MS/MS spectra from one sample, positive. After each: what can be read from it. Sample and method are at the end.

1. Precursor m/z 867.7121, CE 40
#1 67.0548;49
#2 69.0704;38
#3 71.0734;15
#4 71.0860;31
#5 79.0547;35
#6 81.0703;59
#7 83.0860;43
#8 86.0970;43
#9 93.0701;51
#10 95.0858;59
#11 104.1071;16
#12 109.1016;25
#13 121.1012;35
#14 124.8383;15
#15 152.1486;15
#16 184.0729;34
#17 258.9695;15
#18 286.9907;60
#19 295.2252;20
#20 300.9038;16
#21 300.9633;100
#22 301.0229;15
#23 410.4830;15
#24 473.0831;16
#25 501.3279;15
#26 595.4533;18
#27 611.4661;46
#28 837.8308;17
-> Small ions: 121.1012 C9H13+, 109.1016 C8H13+, 104.1071 C5H14NO+, 95.0858 C7H11+, 93.0701 C7H9+, 86.0970 C5H12N+, 83.0860 C6H11+, 81.0703 C6H9+, 79.0547 C6H7+, 71.0860 C5H11+, 69.0704 C5H9+, 67.0548 C5H7+. Retention 10.1 min.

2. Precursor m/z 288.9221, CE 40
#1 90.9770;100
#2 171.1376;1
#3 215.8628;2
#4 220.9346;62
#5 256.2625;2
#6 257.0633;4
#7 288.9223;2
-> Likely inorganic or metal-containing ion. Estimated probability 0.65. Retention 10.1 min.

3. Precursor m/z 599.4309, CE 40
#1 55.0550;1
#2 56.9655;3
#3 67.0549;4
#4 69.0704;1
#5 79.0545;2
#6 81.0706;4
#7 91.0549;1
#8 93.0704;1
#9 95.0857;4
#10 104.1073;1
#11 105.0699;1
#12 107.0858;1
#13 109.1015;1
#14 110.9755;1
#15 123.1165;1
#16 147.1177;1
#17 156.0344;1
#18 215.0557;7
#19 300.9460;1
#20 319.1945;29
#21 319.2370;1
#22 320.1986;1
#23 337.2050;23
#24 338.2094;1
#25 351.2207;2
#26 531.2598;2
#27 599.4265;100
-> Best ion formula, uncertain: C35H60NaO6+. This scan alone may not settle the call. Retention 10.1 min.

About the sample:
Species: Triticum aestivum
MS platform: Thermo Q Exactive HF-X Orbitrap
Sample metadata: method: positive polarity, C18; strain: Zhoumai 22; extract: 80% methanol; material: grain; chromatography: Reversed phase; Thermo Hypersil GOLD C18 (100 x 2.1mm, 1.9um); sample source: wheat grains
Title: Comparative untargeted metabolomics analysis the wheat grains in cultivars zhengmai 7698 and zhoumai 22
